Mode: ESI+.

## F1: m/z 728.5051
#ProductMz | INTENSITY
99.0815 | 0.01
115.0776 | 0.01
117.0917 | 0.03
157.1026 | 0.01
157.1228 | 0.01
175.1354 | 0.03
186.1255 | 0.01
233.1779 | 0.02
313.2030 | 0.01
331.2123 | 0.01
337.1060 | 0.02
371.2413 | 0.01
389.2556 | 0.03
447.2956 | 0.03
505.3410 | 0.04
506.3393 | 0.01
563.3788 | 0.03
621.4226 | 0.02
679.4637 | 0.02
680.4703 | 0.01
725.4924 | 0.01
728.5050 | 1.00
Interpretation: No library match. Formula: undetermined. By mass alone: 157.1228 C9H17O2+, 117.0917 C6H13O2+, 99.0815 C6H11O+. Eluted at 557 s.

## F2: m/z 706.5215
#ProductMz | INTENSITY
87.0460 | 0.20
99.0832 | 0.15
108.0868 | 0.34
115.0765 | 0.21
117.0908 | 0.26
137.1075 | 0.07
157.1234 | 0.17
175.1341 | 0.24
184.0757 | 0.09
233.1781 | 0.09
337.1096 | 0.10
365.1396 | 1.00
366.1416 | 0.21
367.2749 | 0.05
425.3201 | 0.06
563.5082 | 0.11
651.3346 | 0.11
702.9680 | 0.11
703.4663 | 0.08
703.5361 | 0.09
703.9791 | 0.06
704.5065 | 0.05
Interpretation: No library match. Formula: undetermined. By mass alone: 157.1234 C9H17O2+, 137.1075 C8H13N2+, 115.0765 C6H11O2+. Eluted at 555 s.

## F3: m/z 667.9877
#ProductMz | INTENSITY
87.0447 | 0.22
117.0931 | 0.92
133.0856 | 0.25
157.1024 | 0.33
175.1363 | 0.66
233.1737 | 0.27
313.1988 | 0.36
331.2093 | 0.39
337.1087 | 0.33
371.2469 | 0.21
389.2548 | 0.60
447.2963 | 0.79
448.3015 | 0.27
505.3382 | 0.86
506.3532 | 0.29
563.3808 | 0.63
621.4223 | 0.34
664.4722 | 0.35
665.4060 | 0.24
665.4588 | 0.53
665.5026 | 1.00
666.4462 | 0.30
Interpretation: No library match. Formula: undetermined. By mass alone: 157.1024 C12H13+, 87.0447 C4H7O2+. Eluted at 531 s.

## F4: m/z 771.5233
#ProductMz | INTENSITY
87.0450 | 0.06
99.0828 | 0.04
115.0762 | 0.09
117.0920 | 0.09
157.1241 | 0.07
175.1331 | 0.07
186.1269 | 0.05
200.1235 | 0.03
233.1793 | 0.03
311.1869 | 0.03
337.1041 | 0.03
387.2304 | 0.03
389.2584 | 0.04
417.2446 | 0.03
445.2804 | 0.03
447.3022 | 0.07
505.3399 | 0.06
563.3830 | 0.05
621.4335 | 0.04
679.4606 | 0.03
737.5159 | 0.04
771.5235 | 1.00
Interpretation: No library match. Formula: undetermined. By mass alone: 117.0920 C6H13O2+, 115.0762 C6H11O2+, 87.0450 C4H7O2+. Eluted at 584 s.

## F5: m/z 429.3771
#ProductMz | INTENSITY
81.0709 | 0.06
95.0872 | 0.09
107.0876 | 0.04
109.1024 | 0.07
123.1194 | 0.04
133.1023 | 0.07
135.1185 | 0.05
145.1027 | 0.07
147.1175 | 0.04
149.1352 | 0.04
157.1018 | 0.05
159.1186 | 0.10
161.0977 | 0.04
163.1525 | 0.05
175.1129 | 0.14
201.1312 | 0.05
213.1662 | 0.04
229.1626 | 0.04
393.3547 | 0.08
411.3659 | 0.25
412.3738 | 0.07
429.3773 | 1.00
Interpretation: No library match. Formula: undetermined. Neutral losses: H2O to 411.3659, 2 H2O to 393.3547. By mass alone: 157.1018 C12H13+, 147.1175 C11H15+, 133.1023 C10H13+, 81.0709 C6H9+. Eluted at 566 s.

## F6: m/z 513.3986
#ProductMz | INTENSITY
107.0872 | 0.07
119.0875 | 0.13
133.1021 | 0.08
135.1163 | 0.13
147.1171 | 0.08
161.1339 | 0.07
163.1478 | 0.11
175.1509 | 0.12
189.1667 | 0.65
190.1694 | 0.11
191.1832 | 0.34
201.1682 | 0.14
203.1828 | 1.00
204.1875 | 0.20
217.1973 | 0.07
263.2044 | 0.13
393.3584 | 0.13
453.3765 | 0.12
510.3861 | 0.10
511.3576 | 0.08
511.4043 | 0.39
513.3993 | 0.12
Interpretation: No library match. Formula: undetermined. Neutral losses: C2H4O2 to 453.3765. By mass alone: 163.1478 C12H19+, 147.1171 C11H15+, 135.1163 C10H15+, 133.1021 C10H13+. Eluted at 532 s.

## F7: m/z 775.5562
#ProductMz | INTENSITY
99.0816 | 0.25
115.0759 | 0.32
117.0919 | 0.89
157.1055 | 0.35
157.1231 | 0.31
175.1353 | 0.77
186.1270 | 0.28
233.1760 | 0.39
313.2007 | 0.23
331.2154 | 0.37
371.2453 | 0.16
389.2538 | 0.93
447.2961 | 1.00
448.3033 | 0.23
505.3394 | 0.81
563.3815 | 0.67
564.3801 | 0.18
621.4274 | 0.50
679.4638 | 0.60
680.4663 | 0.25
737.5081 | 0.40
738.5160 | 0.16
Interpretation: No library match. Formula: undetermined. By mass alone: 157.1231 C9H17O2+, 117.0919 C6H13O2+, 115.0759 C6H11O2+, 99.0816 C6H11O+. Eluted at 578 s.

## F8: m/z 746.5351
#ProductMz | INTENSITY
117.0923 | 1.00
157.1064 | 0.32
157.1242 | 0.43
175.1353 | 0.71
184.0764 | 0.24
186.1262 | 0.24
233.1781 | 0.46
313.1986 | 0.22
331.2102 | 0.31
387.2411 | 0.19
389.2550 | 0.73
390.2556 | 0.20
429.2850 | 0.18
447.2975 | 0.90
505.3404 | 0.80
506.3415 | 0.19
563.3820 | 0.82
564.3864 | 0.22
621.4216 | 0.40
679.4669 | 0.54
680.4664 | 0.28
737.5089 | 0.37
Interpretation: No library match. Formula: undetermined. Eluted at 565 s.

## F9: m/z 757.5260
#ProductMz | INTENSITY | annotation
117.0926 | 0.03 | 
157.1056 | 0.01 | 
157.1239 | 0.01 | 
175.1347 | 0.02 | C12H17N+•
184.0750 | 0.04 | C12H10NO+
186.1271 | 0.02 | C13H16N+
233.1777 | 0.01 | 
313.2029 | 0.01 | 
331.2109 | 0.01 | 
389.2533 | 0.04 | C17H39N2NaO4P+
447.2975 | 0.04 | 
448.2999 | 0.01 | 
505.3393 | 0.03 | 
563.3810 | 0.02 | 
564.3903 | 0.01 | 
621.4219 | 0.02 | 
679.4624 | 0.02 | 
680.4698 | 0.01 | 
737.5064 | 0.02 | 
738.5164 | 0.01 | 
755.5667 | 0.01 | 
757.5262 | 1.00 | C42H75N2NaO6P+ precursor
Interpretation: Best ion formula, uncertain: C42H75N2NaO6P+. This ion alone may not settle the call. Estimated probability 0.88. Eluted at 568 s.

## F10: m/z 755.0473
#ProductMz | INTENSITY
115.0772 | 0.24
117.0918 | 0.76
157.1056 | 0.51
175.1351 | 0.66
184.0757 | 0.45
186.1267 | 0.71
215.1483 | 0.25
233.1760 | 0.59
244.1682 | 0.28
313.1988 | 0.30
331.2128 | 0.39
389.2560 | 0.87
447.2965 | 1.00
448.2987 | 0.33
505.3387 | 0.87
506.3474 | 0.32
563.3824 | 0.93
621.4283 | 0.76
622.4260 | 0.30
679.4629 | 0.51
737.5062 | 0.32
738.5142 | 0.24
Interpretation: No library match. Formula: undetermined. By mass alone: 117.0918 C6H13O2+. Eluted at 566 s.

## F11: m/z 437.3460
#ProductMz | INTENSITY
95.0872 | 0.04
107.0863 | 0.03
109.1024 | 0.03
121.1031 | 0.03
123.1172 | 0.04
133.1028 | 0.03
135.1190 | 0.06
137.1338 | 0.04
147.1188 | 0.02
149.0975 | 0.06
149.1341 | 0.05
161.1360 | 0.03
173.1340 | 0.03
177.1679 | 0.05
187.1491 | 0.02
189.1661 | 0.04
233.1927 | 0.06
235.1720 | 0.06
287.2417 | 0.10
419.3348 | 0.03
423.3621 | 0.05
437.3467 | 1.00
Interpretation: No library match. Formula: undetermined. Neutral losses: H2O to 419.3348. By mass alone: 123.1172 C9H15+, 109.1024 C8H13+, 107.0863 C8H11+. Eluted at 535 s.

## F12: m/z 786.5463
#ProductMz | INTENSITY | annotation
115.0764 | 0.01 | C6H11O2+
117.0919 | 0.03 | C6H13O2+
157.1048 | 0.02 | 
157.1226 | 0.01 | C9H17O2+
175.1357 | 0.02 | C12H17N+•
186.1255 | 0.02 | C11H17NNa+
215.1462 | 0.01 | 
233.1781 | 0.02 | C15H23NO+•
313.1972 | 0.01 | 
331.2116 | 0.01 | 
389.2555 | 0.03 | 
390.2541 | 0.01 | 
447.2977 | 0.04 | 
448.2966 | 0.01 | 
505.3412 | 0.03 | 
506.3419 | 0.01 | 
563.3800 | 0.04 | 
564.3880 | 0.01 | 
621.4216 | 0.03 | C34H63NaO6P+
679.4656 | 0.03 | 
737.5074 | 0.02 | 
786.5463 | 1.00 | C44H78NNaO7P+ precursor
Interpretation: Best ion formula, uncertain: C44H78NNaO7P+. This ion alone may not settle the call. Estimated probability 0.55. Eluted at 581 s.

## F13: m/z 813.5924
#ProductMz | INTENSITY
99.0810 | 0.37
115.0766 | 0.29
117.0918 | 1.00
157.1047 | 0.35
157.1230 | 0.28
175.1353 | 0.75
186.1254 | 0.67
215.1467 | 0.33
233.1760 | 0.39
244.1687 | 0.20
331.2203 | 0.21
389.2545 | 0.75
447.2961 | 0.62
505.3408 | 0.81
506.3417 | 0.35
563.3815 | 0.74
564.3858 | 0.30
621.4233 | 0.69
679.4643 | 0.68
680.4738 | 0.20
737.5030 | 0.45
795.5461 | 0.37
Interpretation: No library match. Formula: undetermined. By mass alone: 157.1230 C9H17O2+, 117.0918 C6H13O2+, 99.0810 C6H11O+. Eluted at 589 s.

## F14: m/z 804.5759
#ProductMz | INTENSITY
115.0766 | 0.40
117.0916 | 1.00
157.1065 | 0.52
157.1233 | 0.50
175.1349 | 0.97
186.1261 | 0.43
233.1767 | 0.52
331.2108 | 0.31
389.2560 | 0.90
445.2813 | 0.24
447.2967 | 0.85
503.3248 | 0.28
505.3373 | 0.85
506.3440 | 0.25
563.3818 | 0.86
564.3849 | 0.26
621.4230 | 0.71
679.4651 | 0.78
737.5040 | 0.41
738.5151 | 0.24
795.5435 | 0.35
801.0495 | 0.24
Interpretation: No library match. Formula: undetermined. By mass alone: 157.1233 C9H17O2+, 117.0916 C6H13O2+, 115.0766 C6H11O2+. Eluted at 592 s.

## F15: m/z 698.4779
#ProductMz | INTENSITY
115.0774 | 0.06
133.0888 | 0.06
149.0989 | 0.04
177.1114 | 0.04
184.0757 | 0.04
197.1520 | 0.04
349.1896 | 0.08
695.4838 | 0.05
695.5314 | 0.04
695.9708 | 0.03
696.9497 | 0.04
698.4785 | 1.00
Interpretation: A weak lead: PC 30:4, C38H68NO8P, [M+H]+. Eluted at 549 s.

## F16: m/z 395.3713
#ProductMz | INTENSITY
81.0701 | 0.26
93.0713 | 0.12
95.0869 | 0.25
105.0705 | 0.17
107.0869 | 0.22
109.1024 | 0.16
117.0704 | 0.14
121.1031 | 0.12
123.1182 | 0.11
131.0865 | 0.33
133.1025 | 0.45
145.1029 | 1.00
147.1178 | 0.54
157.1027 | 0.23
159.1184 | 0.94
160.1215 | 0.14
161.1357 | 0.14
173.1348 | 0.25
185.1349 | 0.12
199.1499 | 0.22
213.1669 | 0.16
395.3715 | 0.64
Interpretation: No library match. Formula: undetermined. By mass alone: 147.1178 C11H15+, 131.0865 C10H11+, 117.0704 C9H9+, 105.0705 C8H9+, 81.0701 C6H9+. Eluted at 554 s.

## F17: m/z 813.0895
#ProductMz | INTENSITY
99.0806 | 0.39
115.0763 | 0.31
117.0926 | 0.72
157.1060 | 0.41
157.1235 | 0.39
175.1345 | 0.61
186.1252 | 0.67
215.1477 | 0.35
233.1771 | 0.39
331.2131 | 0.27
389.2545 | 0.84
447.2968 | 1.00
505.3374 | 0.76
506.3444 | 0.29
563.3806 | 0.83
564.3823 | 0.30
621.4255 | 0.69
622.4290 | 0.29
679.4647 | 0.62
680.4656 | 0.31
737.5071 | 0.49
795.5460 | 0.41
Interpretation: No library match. Formula: undetermined. By mass alone: 157.1235 C9H17O2+, 115.0763 C6H11O2+. Eluted at 591 s.

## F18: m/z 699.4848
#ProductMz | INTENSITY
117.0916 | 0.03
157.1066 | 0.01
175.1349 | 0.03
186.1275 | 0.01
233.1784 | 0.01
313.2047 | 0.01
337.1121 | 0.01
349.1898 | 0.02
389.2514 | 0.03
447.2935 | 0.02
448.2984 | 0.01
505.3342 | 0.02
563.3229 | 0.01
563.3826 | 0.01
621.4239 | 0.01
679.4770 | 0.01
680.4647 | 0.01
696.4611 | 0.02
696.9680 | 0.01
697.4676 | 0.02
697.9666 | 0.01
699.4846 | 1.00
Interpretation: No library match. Formula: undetermined. Neutral losses: HF to 679.4770. By mass alone: 117.0916 C6H13O2+. Eluted at 540 s.

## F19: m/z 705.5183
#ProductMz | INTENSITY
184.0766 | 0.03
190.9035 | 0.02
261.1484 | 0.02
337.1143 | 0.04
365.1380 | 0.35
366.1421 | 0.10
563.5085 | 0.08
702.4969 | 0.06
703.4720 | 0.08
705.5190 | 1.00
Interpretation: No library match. Tentative formulas, best first: C37H74N2O8P+ (83% of fragment height). Eluted at 522 s.

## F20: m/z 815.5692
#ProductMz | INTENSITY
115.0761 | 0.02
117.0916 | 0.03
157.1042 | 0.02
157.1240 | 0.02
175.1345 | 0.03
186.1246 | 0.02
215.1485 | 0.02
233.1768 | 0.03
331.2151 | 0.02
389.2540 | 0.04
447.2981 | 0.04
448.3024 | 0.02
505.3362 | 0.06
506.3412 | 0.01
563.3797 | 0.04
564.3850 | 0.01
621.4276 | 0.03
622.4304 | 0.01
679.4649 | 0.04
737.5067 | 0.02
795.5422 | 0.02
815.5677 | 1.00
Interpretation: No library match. Formula: undetermined. By mass alone: 117.0916 C6H13O2+, 115.0761 C6H11O2+. Eluted at 589 s.

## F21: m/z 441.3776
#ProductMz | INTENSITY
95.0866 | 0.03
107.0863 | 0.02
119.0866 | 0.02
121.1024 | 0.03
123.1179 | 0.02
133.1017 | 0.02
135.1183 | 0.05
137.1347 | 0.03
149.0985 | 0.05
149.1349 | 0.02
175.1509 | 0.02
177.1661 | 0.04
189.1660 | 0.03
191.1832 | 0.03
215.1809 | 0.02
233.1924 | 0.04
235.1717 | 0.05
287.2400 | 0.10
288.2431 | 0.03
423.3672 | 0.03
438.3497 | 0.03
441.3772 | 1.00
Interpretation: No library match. Formula: undetermined. Neutral losses: H2O to 423.3672. By mass alone: 133.1017 C10H13+, 123.1179 C9H15+, 121.1024 C9H13+, 119.0866 C9H11+, 107.0863 C8H11+, 95.0866 C7H11+. Eluted at 537 s.

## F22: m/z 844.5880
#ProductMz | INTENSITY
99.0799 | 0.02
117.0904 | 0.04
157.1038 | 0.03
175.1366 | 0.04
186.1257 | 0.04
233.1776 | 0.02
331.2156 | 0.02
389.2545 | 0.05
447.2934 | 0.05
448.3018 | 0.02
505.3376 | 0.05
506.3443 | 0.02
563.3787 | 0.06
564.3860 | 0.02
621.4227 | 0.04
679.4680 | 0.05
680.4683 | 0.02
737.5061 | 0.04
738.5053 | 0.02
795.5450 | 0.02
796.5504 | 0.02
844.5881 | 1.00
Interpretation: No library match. Formula: undetermined. Eluted at 601 s.

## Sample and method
Organism or sample type: Homo sapiens
MS platform: maXis
Preparation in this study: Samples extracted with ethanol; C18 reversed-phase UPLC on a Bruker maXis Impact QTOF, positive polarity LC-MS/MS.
Material: oral cavity swab
Clinical group: healthy late preterm infant
Method: C18 RP-UPLC maXis Impact positive mode
Accession: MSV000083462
